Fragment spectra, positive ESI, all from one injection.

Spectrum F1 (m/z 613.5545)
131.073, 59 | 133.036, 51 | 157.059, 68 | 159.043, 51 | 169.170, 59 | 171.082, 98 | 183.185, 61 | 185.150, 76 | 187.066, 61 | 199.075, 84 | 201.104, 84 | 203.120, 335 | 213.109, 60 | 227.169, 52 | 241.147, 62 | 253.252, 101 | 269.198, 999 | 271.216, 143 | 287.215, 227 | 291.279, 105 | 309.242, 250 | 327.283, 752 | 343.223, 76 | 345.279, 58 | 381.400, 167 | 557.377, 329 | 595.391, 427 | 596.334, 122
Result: By mass alone: 169.170 C10H21N2+. RT 1690 s.

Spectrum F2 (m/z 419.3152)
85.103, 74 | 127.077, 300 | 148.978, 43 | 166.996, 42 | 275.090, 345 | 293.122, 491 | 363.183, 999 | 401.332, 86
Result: Ion formula C26H43O4+; adduct and structure open. This scan alone may not settle the call. Some main peaks are unassigned, so the spectrum may be mixed. RT 1687 s.

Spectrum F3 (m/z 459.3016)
171.138, 42 | 235.051, 52 <C12H12O3P+> | 291.078, 44 | 291.114, 361 <C16H20O3P+> | 347.176, 999 <C20H28O3P+> | 361.155, 179 | 403.205, 745 | 417.218, 98 | 459.303, 634 <precursor>
Result: C28H44O3P+; most likely C28H43O3P as [M+H]+. No structure assigned. Estimated probability 0.80. RT 1697 s.
Ranked candidates for C28H43O3P [M+H]+: 0.24 bis(2,4-ditert-butylphenyl) hydrogen phosphite, CC(C)(C)c1ccc(OP(O)Oc2ccc(C(C)(C)C)cc2C(C)(C)C)c(C(C)(C)C)c1; 0.05 CC(C)(C)CC(C)(C)c1ccc(OP(O)Oc2ccc(C(C)(C)CC(C)(C)C)cc2)cc1; 0.05 bis(3,4-ditert-butylphenyl) hydrogen phosphite, CC(C)(C)c1ccc(OP(O)Oc2ccc(C(C)(C)C)c(C(C)(C)C)c2)cc1C(C)(C)C; 0.04 bis(4-tert-butylphenyl) 2-ethylhexyl phosphite, CCCCC(CC)COP(Oc1ccc(C(C)(C)C)cc1)Oc1ccc(C(C)(C)C)cc1; 0.04 bis(2,6-ditert-butylphenyl) hydrogen phosphite, CC(C)(C)c1cccc(C(C)(C)C)c1OP(O)Oc1c(C(C)(C)C)cccc1C(C)(C)C; 0.58 not listed

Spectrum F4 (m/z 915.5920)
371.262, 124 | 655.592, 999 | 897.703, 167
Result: A weak lead: PI 40:4, C49H87O13P, [M+H]+. This scan alone may not settle the call. Estimated probability 0.68. RT 1695 s.

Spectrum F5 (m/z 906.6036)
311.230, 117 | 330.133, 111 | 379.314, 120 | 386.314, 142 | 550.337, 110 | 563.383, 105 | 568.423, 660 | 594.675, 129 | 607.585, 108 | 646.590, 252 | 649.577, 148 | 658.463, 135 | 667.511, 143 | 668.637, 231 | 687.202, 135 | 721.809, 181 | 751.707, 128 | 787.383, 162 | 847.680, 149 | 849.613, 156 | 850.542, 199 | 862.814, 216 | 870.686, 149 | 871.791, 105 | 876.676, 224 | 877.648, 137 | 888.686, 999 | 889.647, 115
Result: Ion formula probably C47H89NO13P+. RT 1709 s.

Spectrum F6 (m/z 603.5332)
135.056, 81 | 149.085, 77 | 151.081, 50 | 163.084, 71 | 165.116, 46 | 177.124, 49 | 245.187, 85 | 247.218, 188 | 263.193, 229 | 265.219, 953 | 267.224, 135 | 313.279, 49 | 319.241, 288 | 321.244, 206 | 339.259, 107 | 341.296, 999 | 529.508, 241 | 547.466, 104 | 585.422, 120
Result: Ion formula C39H71O4+; adduct and structure open. This scan alone may not settle the call. Some main peaks are unassigned, so the spectrum may be mixed. RT 1693 s.

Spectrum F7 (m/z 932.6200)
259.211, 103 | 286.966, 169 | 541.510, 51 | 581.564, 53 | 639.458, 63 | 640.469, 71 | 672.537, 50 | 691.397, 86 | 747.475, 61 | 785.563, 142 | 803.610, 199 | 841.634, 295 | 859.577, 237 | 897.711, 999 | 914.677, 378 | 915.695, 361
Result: Ion formula probably C49H91NO13P+. Some main peaks are unassigned, so the spectrum may be mixed. RT 1674 s.

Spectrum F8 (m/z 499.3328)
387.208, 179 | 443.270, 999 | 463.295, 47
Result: Mass differences fit C4H8 to 443.270. Ranked ion formulas (unconfirmed): C31H48O3P+ (80% of fragment height). RT 1699 s.

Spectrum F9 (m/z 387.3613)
93.070, 55 <C7H9+> | 95.086, 136 <C7H11+> | 107.086, 90 <C8H11+> | 109.101, 110 <C8H13+> | 115.075, 202 | 121.065, 68 <C8H9O+> | 121.101, 104 <C9H13+> | 123.117, 80 <C9H15+> | 133.101, 58 <C10H13+> | 135.117, 94 <C10H15+> | 147.117, 59 <C11H15+> | 149.132, 90 <C11H17+> | 161.132, 71 <C12H17+> | 163.148, 68 <C12H19+> | 175.148, 92 <C13H19+> | 219.211, 73 <C16H27+> | 233.190, 60 <C16H25O+> | 233.226, 64 <C17H29+> | 259.242, 68 <C19H31+> | 273.257, 64 <C20H33+> | 275.237, 77 <C19H31O+> | 287.273, 135 <C21H35+> | 298.310, 148 | 301.289, 53 <C22H37+ (C5H10O lost)> | 331.146, 119 | 349.216, 231 | 369.350, 83 <C27H45+ (H2O lost)> | 387.362, 999 <precursor>
Result: C27H47O+; most likely C27H46O as [M+H]+. No structure assigned. Likely class: Steroids and steroid derivatives. Estimated probability 0.83. RT 1694 s.
Ranked candidates for C27H46O [M+H]+: 0.11 CC(C)CCCC(C)C1CCC2C3CCC4CC(O)CCC4(C)C3=CCC12C; 0.89 not listed

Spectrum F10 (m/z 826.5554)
91.054, 65 <C7H7+> | 93.070, 44 <C7H9+> | 95.085, 121 <C7H11+> | 97.101, 46 <C7H13+> | 102.055, 134 <C4H8NO2+> | 105.070, 57 <C8H9+> | 109.101, 65 <C8H13+> | 119.085, 101 <C9H11+> | 133.101, 50 <C10H13+> | 184.073, 999 <C5H15NO4P+> | 203.179, 43 <C15H23+> | 341.304, 251 <C21H41O3+>
Result: C45H81NO10P+; most likely C45H80NO10P as [M+H]+. No structure assigned. This scan alone may not settle the call. Estimated probability 0.87. RT 1681 s.
Ranked candidates for C45H80NO10P [M+H]+: 0.20 CCCCCC=CCC=CCC=CCC=CCCCC(=O)OC(COC(=O)CCCCCCCCCCCCCCCCC)COP(=O)(O)OCCNCC(=O)O; 0.80 not listed

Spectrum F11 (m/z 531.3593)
147.117, 66 <C11H15+> | 235.052, 227 <C12H12O3P+> | 291.114, 820 <C16H20O3P+> | 329.166, 41 | 347.177, 999 <C20H28O3P+> | 385.229, 123 | 401.224, 57 <C24H34O3P+> | 403.239, 53 <C24H36O3P+> | 441.291, 194
Result: C32H52O4P+; most likely C32H51O4P as [M+H]+. No structure assigned. Likely class: Benzene and substituted derivatives. Estimated probability 0.74. RT 1704 s.
Ranked candidates for C32H51O4P [M+H]+: 0.15 CC(C)(C)c1ccc(OP(OCCCCO)Oc2ccc(C(C)(C)C)cc2C(C)(C)C)c(C(C)(C)C)c1 (in silico); 0.85 not listed

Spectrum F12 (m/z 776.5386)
184.011, 88 | 577.561, 230 | 591.568, 999 <C39H75O3+> | 758.600, 370
Result: Ion formula probably C41H79NO10P+. This scan alone may not settle the call. Estimated probability 0.64. RT 1701 s.

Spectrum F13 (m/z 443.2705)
331.146, 182 <C19H24O3P+> | 387.208, 735 <C23H32O3P+ (C4H8 lost)> | 443.270, 999 <precursor>
Result: Ion formula probably C27H40O3P+. Likely class: Benzene and substituted derivatives. Estimated probability 0.55. RT 1706 s.

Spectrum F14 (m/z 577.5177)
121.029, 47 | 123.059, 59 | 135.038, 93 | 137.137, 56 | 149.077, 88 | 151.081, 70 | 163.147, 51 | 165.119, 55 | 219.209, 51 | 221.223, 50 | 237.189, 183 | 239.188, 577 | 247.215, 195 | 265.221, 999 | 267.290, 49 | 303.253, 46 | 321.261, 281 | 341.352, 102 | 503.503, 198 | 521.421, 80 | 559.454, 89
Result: Ion formula probably C37H69O4+. Some main peaks are unassigned, so the spectrum may be mixed. RT 1692 s.

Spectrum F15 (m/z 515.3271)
347.141, 128 <C19H24O4P+> | 361.156, 101 <C20H26O4P+> | 403.203, 889 <C23H32O4P+> | 417.219, 143 <C24H34O4P+ (C7H14 lost)> | 459.266, 999 <C27H40O4P+ (C4H8 lost)> | 515.327, 171 <precursor>
Result: C31H48O4P+; most likely C31H47O4P as [M+H]+. No structure assigned. Estimated probability 0.84. RT 1693 s.

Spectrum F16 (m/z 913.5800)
282.958, 217 | 283.945, 65 | 284.976, 42 <C8H7NaO8P+> | 369.261, 89 <C19H38NaO5+> | 630.663, 43 | 631.648, 101 | 651.522, 106 | 652.557, 157 | 653.585, 999 | 671.643, 51 | 895.613, 45
Result: C47H87NaO13P+; most likely C47H87O13P as [M+Na]+. No structure assigned. This scan alone may not settle the call. Estimated probability 0.76. RT 1666 s.

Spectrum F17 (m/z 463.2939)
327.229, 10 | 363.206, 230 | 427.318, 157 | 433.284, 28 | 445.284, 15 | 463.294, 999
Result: Mass differences fit CH2O to 433.284, HCl to 427.318. RT 1680 s.

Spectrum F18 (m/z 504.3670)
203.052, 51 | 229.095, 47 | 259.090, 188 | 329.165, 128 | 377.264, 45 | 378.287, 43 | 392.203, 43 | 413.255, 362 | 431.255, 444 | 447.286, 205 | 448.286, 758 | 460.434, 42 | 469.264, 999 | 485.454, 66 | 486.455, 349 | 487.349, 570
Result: Ion formula probably C30H50NO5+. This scan alone may not settle the call. Some main peaks are unassigned, so the spectrum may be mixed. RT 1682 s.

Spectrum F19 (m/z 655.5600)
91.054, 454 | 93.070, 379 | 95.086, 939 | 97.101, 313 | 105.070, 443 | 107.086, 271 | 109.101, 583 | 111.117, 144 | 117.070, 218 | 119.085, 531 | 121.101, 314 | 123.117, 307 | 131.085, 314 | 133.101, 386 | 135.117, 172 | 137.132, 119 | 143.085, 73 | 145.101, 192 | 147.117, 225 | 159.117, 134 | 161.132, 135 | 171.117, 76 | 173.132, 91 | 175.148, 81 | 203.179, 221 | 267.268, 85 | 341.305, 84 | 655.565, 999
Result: By mass alone: 173.132 C13H17+, 171.117 C13H15+, 161.132 C12H17+, 159.117 C12H15+, 147.117 C11H15+, 145.101 C11H13+, 143.085 C11H11+, 137.132 C10H17+, 135.117 C10H15+, 133.101 C10H13+, 131.085 C10H11+, 123.117 C9H15+, 121.101 C9H13+, 119.085 C9H11+, 117.070 C9H9+, 111.117 C8H15+, 109.101 C8H13+, 107.086 C8H11+, 105.070 C8H9+, 97.101 C7H13+, 95.086 C7H11+, 93.070 C7H9+, 91.054 C7H7+. RT 1688 s.

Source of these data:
Organism: Homo sapiens
Acquired on: LTQ Orbitrap Velos
Preparation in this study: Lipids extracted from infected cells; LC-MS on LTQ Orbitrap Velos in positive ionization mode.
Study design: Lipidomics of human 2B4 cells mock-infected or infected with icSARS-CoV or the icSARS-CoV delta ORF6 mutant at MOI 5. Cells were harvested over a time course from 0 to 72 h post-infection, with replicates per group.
Dose: MOI 5
Treatment: mock infection
Time: 48 h post-infection
Strain: 2B4
Material: cells
Method: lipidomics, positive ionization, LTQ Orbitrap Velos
Project: Lipidomics charactarization of SARS infected 2B4 cells positive ionization
